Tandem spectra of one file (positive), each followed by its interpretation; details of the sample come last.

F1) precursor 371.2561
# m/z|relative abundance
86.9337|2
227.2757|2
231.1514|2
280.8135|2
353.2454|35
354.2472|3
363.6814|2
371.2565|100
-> Tentative composition C22H36NaO3+. It comes off at 7.0 min.
Peak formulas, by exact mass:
  353.2454 C22H34NaO2+ (H2O lost)
  371.2565 C22H36NaO3+ precursor

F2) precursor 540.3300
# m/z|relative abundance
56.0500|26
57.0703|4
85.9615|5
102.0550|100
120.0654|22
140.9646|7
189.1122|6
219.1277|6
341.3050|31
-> Likely formula C25H50NO9P ([M+H]+, ion C25H51NO9P+). Likely class: Glycerophospholipids. It comes off at 7.1 min.
Peak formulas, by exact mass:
  56.0500 C3H6N+
  57.0703 C4H9+
  102.0550 C4H8NO2+
  120.0654 C4H10NO3+
  189.1122 C9H17O4+
  341.3050 C21H41O3+
Ranked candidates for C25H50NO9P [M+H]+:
  CCCCCCCCCCCCCCCCCC(=O)OCC(O)COP(=O)(O)OC(C)C(N)C(=O)O: 28%
  CCCCCCCCCCCCCCCCCC(=O)OCC(O)COP(=O)(O)OCC(NC)C(=O)O: 9%
  CCCCCCCCCCCCCCCCCC(=O)OCC(O)COP(=O)(O)OCC(N)C(=O)OC: 3%
  something else: 60%

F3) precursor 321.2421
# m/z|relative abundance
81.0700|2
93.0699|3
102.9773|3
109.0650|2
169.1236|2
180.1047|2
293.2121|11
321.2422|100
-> Tentative composition C20H33O3+. It comes off at 7.2 min.
Peak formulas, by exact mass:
  81.0700 C6H9+
  93.0699 C7H9+
  109.0650 C7H9O+
  293.2121 C18H29O3+ (C2H4 lost)
  321.2422 C20H33O3+ precursor

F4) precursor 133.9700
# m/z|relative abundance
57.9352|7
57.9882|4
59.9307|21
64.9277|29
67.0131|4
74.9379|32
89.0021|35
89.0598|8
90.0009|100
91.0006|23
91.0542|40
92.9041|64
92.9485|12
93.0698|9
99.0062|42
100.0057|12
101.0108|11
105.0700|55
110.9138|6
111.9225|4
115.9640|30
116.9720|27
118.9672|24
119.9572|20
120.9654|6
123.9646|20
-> Unassigned. It comes off at 7.4 min.

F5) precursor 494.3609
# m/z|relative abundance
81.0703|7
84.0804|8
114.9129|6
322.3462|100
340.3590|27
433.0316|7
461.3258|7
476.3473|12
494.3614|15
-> Probably LPE O-20:1, C25H52NO6P, as [M+H]+. It comes off at 7.7 min.
Peak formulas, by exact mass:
  81.0703 C6H9+
  84.0804 C5H10N+
  322.3462 C22H44N+
  494.3614 C25H53NO6P+ precursor

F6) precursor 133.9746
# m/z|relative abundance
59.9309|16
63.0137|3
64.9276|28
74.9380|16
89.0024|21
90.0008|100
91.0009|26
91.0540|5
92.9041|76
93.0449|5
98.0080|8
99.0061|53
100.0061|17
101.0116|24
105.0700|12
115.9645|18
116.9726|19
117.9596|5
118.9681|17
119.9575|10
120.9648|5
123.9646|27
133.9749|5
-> Reads as inorganic or metal-containing ion. A better scan would help confirm this. It comes off at 8.1 min.

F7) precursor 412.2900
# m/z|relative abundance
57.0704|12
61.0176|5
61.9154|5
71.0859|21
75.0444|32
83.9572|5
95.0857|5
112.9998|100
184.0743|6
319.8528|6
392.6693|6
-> Tentative composition C20H44O6P+. The selected precursor is its M+1 isotope peak. It comes off at 8.1 min.

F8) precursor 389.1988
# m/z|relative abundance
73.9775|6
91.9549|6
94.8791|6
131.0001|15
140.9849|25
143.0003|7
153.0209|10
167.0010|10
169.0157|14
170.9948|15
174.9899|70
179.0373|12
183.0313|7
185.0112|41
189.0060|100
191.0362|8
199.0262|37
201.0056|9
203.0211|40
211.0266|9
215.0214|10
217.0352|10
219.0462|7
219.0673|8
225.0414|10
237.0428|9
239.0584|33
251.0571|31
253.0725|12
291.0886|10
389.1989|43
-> Reads as metal adduct ion. It comes off at 8.3 min.

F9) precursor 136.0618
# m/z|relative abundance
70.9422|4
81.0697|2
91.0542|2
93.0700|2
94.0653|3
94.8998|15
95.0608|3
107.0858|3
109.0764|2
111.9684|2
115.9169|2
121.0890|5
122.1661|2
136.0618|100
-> Tentative composition C5H6N5+. A better scan would help confirm this. It comes off at 8.7 min.

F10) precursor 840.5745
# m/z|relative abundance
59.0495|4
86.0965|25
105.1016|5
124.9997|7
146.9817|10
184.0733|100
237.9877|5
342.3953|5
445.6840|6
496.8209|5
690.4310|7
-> Tentatively the lipid PS 40:4 (C46H82NO10P, [M+H]+). This spectrum alone may not be enough to confirm it. It comes off at 8.9 min.
Peak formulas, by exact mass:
  59.0495 C3H7O+
  86.0965 C5H12N+
  124.9997 C2H6O4P+
  184.0733 C5H15NO4P+

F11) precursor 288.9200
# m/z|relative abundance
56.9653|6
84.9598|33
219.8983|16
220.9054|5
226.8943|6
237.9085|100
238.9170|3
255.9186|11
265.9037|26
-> Reads as inorganic or metal-containing ion. It comes off at 12.0 min.

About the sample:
Source: Mus musculus
Mass spectrometer: Q Exactive
Sample: material: uterus; sex: female; method: C18 reverse phase, positive ESI, Q Exactive; extract: methanol-water (1:1)
Data set: ABX 3D Mouse Plates 17-21
Keywords: Antibiotics, mouse models
MassIVE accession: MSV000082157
